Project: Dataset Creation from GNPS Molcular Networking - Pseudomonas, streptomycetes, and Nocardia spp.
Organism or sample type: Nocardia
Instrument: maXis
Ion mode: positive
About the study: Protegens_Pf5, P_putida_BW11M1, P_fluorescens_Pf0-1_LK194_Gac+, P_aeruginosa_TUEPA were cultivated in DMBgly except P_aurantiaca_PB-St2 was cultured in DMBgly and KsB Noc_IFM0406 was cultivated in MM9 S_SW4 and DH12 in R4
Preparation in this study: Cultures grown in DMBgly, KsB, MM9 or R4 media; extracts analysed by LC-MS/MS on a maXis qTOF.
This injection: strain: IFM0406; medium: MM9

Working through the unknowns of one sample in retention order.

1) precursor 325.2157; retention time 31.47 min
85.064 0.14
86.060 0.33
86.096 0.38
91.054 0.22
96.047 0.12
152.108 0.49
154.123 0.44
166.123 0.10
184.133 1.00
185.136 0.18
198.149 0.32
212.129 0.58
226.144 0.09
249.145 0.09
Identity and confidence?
Tentative composition C17H29N2O4+.
Peak assignments: 226.144 = C12H20NO3+ (loss of C5H9NO); 212.129 = C11H18NO3+ (loss of C6H11NO); 198.149 = C11H20NO2+ (loss of C6H9NO2); 184.133 = C10H18NO2+ (loss of C7H11NO2); 166.123 = C10H16NO+ (loss of C7H13NO3); 154.123 = C9H16NO+ (loss of C8H13NO3); 152.108 = C9H14NO+ (loss of C8H15NO3); 91.054 = C7H7+; 86.096 = C5H12N+; 86.060 = C4H8NO+; 85.064 = C5H9O+

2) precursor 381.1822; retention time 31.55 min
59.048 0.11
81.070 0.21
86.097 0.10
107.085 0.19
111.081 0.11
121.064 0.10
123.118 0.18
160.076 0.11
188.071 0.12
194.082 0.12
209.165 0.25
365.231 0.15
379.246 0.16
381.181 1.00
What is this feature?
By mass alone: 123.118 C9H15+, 111.081 C7H11O+, 107.085 C8H11+, 86.097 C5H12N+, 81.070 C6H9+. Commonly read as 86.097 (leucine or isoleucine immonium), though other structures fit.

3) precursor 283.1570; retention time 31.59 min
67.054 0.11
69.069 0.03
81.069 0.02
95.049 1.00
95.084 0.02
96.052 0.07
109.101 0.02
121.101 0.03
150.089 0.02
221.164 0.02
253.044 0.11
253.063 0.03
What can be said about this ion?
Likely formula C15H22O5 ([M+H]+, ion C15H23O5+).
Peak assignments: 95.049 = C6H7O+ (loss of C9H16O4); 67.054 = C5H7+

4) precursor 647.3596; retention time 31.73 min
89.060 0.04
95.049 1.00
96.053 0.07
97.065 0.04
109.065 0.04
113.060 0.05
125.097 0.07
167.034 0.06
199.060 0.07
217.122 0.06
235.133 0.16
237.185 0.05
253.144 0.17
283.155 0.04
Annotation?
Ranked ion formulas (unconfirmed): C32H56O11P+, score 0.23. By mass alone: 125.097 C8H13O+.

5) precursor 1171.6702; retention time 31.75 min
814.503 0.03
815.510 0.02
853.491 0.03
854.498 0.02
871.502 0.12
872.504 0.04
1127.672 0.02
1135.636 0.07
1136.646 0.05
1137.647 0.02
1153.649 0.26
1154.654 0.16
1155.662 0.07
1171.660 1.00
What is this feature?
Mass differences fit H2O to 1153.649, 2 H2O to 1135.636.

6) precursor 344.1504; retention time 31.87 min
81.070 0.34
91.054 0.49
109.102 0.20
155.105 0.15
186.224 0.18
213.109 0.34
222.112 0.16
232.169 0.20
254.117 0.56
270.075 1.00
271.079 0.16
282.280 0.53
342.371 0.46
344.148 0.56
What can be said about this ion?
By mass alone: 109.102 C8H13+, 91.054 C7H7+, 81.070 C6H9+. Commonly read as 91.054 (benzyl or tropylium), though other structures fit.

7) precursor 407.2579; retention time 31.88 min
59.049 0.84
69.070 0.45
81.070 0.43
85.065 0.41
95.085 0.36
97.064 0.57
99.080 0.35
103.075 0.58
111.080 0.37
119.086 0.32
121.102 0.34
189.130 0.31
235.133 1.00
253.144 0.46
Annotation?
Ranked ion formulas (unconfirmed): C22H35N2O5+, score 0.77. If right, neutral C22H34N2O5, [M+H]+. If C22H35N2O5+: fragment formulas: 253.144 C14H21O4+, 235.133 C14H19O3+, 121.102 C9H13+, 119.086 C9H11+, 111.080 C7H11O+, 103.075 C5H11O2+, 99.080 C6H11O+, 97.064 C6H9O+, 95.085 C7H11+, 85.065 C5H9O+, 81.070 C6H9+, 69.070 C5H9+, 59.049 C3H7O+.

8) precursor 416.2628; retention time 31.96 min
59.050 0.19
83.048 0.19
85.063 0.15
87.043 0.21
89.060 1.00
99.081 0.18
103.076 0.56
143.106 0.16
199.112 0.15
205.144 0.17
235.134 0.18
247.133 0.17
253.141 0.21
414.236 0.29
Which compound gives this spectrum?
By mass alone: 99.081 C6H11O+, 89.060 C4H9O2+, 87.043 C4H7O2+, 59.050 C3H7O+. Commonly read as 89.060 (polyethylene glycol unit), though other structures fit.

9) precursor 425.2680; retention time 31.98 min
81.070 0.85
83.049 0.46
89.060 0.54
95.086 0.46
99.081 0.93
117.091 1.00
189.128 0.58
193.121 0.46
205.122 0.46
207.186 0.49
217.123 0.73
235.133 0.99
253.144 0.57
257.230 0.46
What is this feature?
Ranked ion formulas (unconfirmed): C22H37N2O6+, score 0.25. By mass alone: 95.086 C7H11+, 89.060 C4H9O2+, 81.070 C6H9+. Commonly read as 89.060 (polyethylene glycol unit), though other structures fit.

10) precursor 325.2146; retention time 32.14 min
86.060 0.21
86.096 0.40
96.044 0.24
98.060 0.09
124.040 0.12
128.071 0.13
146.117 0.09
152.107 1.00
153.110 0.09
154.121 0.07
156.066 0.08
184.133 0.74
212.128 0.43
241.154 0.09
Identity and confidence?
Tentative composition C17H29N2O4+.
Peak assignments: 241.154 = C12H21N2O3+ (loss of C5H8O); 212.128 = C11H18NO3+ (loss of C6H11NO); 184.133 = C10H18NO2+ (loss of C7H11NO2); 156.066 = C7H10NO3+ (loss of C10H19NO); 152.107 = C9H14NO+ (loss of C8H15NO3); 146.117 = C7H16NO2+ (loss of C10H13NO2); 128.071 = C6H10NO2+ (loss of C11H19NO2); 124.040 = C6H6NO2+; 98.060 = C5H8NO+; 96.044 = C5H6NO+; 86.096 = C5H12N+; 86.060 = C4H8NO+

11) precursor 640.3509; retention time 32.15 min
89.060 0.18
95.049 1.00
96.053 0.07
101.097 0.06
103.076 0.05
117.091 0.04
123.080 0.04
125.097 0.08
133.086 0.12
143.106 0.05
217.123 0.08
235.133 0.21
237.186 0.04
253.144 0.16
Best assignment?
Tentative composition C29H55NO12P+. The call may need more than this one scan.
Peak assignments: 253.144 = C14H21O4+; 237.186 = C15H25O2+; 235.133 = C14H19O3+; 217.123 = C14H17O2+; 143.106 = C8H15O2+; 133.086 = C6H13O3+; 125.097 = C8H13O+; 123.080 = C8H11O+; 103.076 = C5H11O2+; 101.097 = C6H13O+; 95.049 = C6H7O+; 89.060 = C4H9O2+

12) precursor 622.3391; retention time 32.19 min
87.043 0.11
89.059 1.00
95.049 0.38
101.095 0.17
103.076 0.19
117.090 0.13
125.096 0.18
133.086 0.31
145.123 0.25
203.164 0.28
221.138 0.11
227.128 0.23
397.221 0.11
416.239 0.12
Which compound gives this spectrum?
By mass alone: 145.123 C8H17O2+, 89.059 C4H9O2+, 87.043 C4H7O2+. Commonly read as 89.059 (polyethylene glycol unit), though other structures fit.

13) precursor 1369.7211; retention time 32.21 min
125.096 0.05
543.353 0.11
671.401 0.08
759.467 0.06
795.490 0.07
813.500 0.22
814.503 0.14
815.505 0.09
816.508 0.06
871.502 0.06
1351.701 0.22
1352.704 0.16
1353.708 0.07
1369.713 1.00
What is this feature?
Mass differences fit H2O to 1351.701.

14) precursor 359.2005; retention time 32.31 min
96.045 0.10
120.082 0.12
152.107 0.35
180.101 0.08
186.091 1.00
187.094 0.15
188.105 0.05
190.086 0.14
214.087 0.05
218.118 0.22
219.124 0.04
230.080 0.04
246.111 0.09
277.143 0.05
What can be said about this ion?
Likely formula C20H26N2O4 ([M+H]+, ion C20H27N2O4+).
Peak assignments: 277.143 = C16H21O4+ (loss of C4H6N2); 246.111 = C14H16NO3+ (loss of C6H11NO); 230.080 = C13H12NO3+ (loss of C7H15NO); 218.118 = C13H16NO2+ (loss of C7H11NO2); 214.087 = C13H12NO2+ (loss of C7H15NO2); 190.086 = C11H12NO2+ (loss of C9H15NO2); 186.091 = C12H12NO+ (loss of C8H15NO3); 180.101 = C10H14NO2+ (loss of C10H13NO2); 152.107 = C9H14NO+; 96.045 = C5H6NO+

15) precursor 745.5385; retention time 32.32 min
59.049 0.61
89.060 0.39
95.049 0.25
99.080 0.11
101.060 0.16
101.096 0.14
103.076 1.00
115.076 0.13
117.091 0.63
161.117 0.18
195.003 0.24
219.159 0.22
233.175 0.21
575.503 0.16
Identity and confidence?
By mass alone: 89.060 C4H9O2+, 59.049 C3H7O+. Commonly read as 89.060 (polyethylene glycol unit), though other structures fit.

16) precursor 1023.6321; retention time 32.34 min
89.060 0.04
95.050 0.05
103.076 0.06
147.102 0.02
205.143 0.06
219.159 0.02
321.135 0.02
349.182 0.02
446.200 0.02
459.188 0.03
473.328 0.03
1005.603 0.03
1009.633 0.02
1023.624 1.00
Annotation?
By mass alone: 147.102 C7H15O3+, 103.076 C5H11O2+, 95.050 C6H7O+, 89.060 C4H9O2+. Commonly read as 89.060 (polyethylene glycol unit), though other structures fit.

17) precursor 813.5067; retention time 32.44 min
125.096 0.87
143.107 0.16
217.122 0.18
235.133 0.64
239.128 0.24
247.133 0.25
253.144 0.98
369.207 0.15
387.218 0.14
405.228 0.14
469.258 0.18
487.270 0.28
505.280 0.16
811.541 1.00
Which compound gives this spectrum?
Likely formula C43H72O14 ([M+H]+, ion C43H73O14+).
Peak assignments: 505.280 = C28H41O8+; 405.228 = C23H33O6+; 387.218 = C23H31O5+; 369.207 = C23H29O4+; 253.144 = C14H21O4+; 247.133 = C15H19O3+; 239.128 = C13H19O4+; 235.133 = C14H19O3+; 217.122 = C14H17O2+; 143.107 = C8H15O2+; 125.096 = C8H13O+

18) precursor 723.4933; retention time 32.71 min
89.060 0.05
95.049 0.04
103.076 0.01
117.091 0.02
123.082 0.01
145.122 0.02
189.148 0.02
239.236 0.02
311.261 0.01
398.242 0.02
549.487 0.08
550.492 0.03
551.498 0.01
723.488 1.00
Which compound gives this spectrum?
Tentative composition C35H72NaO13+. This ion alone may not settle the call.
Peak assignments: 723.488 = C35H72NaO13+ precursor; 549.487 = C33H66NaO4+ (loss of C2H6O9); 311.261 = C19H35O3+; 239.236 = C16H31O+; 189.148 = C10H21O3+; 145.122 = C8H17O2+; 117.091 = C6H13O2+; 103.076 = C5H11O2+; 95.049 = C6H7O+; 89.060 = C4H9O2+

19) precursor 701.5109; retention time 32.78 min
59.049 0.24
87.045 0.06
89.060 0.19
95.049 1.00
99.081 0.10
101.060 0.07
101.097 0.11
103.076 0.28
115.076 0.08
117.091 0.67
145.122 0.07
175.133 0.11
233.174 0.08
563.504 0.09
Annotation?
Likely formula C35H72O13 ([M+H]+, ion C35H73O13+).
Peak assignments: 233.174 = C12H25O4+; 175.133 = C9H19O3+; 145.122 = C8H17O2+; 117.091 = C6H13O2+; 115.076 = C6H11O2+; 103.076 = C5H11O2+; 101.097 = C6H13O+; 101.060 = C5H9O2+; 99.081 = C6H11O+; 95.049 = C6H7O+; 89.060 = C4H9O2+; 87.045 = C4H7O2+; 59.049 = C3H7O+

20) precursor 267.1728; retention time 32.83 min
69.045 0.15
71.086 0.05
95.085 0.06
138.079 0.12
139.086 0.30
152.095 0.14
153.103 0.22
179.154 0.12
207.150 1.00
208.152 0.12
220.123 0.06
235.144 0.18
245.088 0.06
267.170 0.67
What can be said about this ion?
Tentative composition C14H23N2O3+.
Peak assignments: 267.170 = C14H23N2O3+ precursor; 235.144 = C13H19N2O2+ (loss of CH4O); 207.150 = C12H19N2O+ (loss of C2H4O2); 179.154 = C11H19N2+ (loss of C3H4O3); 153.103 = C8H13N2O+ (loss of C6H10O2); 152.095 = C8H12N2O+•; 139.086 = C7H11N2O+ (loss of C7H12O2); 138.079 = C7H10N2O+•; 95.085 = C7H11+ (loss of C7H12N2O3); 71.086 = C5H11+ (loss of C9H12N2O3); 69.045 = C3H5N2+ (loss of C11H18O3)

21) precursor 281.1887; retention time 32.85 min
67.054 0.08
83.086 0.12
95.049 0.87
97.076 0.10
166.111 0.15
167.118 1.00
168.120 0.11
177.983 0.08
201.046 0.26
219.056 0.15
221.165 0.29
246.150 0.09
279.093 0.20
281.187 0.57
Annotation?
Likely formula C15H24N2O3 ([M+H]+, ion C15H25N2O3+).
Peak assignments: 281.187 = C15H25N2O3+ precursor; 246.150 = C15H20NO2+ (loss of H2O + NH3); 221.165 = C13H21N2O+ (loss of C2H4O2); 167.118 = C9H15N2O+ (loss of C6H10O2); 166.111 = C9H14N2O+•; 97.076 = C5H9N2+ (loss of C10H16O3); 95.049 = C6H7O+ (loss of C9H18N2O2); 83.086 = C6H11+ (loss of C9H14N2O3); 67.054 = C5H7+

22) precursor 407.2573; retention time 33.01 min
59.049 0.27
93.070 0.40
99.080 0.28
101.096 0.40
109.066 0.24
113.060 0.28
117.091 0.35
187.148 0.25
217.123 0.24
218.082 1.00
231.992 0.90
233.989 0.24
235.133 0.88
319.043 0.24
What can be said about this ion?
By mass alone: 113.060 C6H9O2+, 109.066 C7H9O+, 93.070 C7H9+, 59.049 C3H7O+.

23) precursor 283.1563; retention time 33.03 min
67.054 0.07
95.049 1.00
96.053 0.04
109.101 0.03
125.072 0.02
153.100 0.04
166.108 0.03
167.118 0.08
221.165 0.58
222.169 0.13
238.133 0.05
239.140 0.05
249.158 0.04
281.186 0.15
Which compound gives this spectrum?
Tentative composition C15H23O5+.
Peak assignments: 95.049 = C6H7O+ (loss of C9H16O4); 67.054 = C5H7+

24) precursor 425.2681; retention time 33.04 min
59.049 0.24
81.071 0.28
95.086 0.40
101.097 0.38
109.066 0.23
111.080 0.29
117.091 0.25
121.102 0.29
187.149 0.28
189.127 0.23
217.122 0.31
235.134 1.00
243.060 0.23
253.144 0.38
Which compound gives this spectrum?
Ranked ion formulas (unconfirmed): C22H37N2O6+, score 0.29. By mass alone: 121.102 C9H13+, 109.066 C7H9O+, 95.086 C7H11+, 81.071 C6H9+, 59.049 C3H7O+.

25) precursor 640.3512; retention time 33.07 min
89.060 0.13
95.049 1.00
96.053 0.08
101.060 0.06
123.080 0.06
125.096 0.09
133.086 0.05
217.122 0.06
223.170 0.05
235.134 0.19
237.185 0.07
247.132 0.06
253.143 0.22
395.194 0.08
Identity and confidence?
Tentative composition C29H55NO12P+. The call may need more than this one scan.
Peak assignments: 253.143 = C14H21O4+; 247.132 = C15H19O3+; 237.185 = C15H25O2+; 235.134 = C14H19O3+; 223.170 = C14H23O2+; 217.122 = C14H17O2+; 133.086 = C6H13O3+; 125.096 = C8H13O+; 123.080 = C8H11O+; 101.060 = C5H9O2+; 95.049 = C6H7O+; 89.060 = C4H9O2+

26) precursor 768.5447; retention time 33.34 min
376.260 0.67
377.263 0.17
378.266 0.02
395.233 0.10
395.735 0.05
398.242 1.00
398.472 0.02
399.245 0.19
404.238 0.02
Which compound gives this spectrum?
Tentative composition C42H70N7O6+. This ion alone may not settle the call.
Peak assignments: 395.233 = C24H31N2O3+; 376.260 = C21H34N3O3+

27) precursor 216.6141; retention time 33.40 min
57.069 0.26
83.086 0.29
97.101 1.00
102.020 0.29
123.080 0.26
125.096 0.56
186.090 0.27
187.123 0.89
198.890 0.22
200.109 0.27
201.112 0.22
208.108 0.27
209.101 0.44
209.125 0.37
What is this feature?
No annotation.

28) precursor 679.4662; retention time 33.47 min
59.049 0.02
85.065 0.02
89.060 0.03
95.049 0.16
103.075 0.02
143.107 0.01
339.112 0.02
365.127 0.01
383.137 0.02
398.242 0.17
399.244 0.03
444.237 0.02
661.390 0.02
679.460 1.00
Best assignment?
By mass alone: 89.060 C4H9O2+, 59.049 C3H7O+. Commonly read as 89.060 (polyethylene glycol unit), though other structures fit.

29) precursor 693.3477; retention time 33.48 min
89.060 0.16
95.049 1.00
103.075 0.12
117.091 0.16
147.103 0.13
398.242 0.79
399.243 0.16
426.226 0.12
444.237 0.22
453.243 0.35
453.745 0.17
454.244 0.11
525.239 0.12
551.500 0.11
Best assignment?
By mass alone: 89.060 C4H9O2+. Commonly read as 89.060 (polyethylene glycol unit), though other structures fit.
